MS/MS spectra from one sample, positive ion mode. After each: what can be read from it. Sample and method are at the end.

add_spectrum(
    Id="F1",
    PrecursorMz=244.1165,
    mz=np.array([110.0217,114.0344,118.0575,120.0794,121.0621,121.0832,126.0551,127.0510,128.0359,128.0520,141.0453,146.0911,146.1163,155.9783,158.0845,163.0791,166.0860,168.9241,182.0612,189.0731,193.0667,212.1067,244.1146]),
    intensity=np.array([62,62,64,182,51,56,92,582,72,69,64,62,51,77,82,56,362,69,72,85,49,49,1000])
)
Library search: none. Formula: undetermined. Low-mass fragments fit 166.0860 C9H12NO2+, 126.0551 C6H8NO2+. Eluted at 0.8 min.

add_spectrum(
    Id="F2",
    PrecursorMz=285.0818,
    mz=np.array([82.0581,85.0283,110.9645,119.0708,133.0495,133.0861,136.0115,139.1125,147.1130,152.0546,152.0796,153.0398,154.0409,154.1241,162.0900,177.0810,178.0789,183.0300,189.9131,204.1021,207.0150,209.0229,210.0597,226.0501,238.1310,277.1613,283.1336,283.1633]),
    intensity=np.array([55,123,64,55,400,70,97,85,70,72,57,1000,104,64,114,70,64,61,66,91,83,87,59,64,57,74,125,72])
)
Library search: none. Formula: undetermined. Mass differences fit C5H8O4 to 153.0398. Low-mass fragments fit 133.0495 C5H9O4+, 85.0283 C4H5O2+. Eluted at 0.6 min.

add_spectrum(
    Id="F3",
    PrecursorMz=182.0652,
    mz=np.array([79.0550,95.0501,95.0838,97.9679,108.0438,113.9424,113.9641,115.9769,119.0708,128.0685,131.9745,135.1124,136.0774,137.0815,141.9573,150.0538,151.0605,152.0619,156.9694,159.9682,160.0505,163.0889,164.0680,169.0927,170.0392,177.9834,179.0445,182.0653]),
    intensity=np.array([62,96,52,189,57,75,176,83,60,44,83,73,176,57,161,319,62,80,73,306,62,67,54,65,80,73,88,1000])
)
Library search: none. Formula: undetermined. Low-mass fragments fit 151.0605 C6H7N4O+. Eluted at 0.6 min.

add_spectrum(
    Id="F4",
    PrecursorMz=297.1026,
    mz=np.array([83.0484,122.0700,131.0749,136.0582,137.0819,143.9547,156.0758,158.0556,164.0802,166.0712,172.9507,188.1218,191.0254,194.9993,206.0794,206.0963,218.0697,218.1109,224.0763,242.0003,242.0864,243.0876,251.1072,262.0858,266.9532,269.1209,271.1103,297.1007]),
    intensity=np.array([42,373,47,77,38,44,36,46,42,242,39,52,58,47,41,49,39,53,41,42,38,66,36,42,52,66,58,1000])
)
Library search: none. Formula: undetermined. Low-mass fragments fit 156.0758 C6H10N3O2+, 137.0819 C6H9N4+, 83.0484 C5H7O+. Eluted at 0.6 min.

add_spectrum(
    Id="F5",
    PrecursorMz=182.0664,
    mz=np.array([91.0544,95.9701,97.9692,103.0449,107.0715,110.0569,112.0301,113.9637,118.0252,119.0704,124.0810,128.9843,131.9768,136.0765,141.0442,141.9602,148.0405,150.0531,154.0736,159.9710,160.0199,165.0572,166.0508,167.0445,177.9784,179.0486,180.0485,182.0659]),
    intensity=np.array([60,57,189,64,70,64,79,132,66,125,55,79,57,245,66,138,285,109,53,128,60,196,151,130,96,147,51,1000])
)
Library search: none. Formula: undetermined. Low-mass fragments fit 119.0704 C5H11O3+. Eluted at 0.6 min.

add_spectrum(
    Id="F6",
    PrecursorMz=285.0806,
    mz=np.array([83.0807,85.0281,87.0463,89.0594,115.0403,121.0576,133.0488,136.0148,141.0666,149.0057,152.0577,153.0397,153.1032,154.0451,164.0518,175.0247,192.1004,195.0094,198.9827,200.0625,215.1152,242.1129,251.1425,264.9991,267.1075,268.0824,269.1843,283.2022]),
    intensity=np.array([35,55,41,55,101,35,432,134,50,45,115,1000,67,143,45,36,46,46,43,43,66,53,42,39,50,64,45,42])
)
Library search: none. Candidate ion formulas, none certain: C8H14N4NaO6+ (score 0.11, explains 55%). Low-mass fragments fit 89.0594 C4H9O2+, 85.0281 C4H5O2+. Eluted at 0.7 min.

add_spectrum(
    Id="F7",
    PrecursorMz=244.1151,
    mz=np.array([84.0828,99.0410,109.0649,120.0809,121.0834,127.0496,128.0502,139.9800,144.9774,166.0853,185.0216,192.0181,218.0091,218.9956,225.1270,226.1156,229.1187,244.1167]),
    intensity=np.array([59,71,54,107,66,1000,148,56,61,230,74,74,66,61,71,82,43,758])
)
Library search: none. Formula: undetermined. Low-mass fragments fit 120.0809 C8H10N+. Eluted at 0.8 min.

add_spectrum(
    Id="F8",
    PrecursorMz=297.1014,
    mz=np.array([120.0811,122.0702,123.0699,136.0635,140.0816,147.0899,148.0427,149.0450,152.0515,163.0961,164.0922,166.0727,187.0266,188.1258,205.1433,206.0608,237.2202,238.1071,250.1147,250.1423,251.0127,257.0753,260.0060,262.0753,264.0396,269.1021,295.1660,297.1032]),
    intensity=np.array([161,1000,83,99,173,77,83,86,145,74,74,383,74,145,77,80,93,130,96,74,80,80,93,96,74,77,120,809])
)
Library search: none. Formula: undetermined. Low-mass fragments fit 163.0961 C7H15O4+, 149.0450 C6H5N4O+, 140.0816 C6H10N3O+. Eluted at 0.7 min.

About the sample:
Species: Homo sapiens
Mass spectrometer: maXis impact HD
Sample: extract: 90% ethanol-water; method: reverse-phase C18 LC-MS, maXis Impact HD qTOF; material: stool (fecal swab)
Dataset: American Gut Phase 1 - Metabolomics
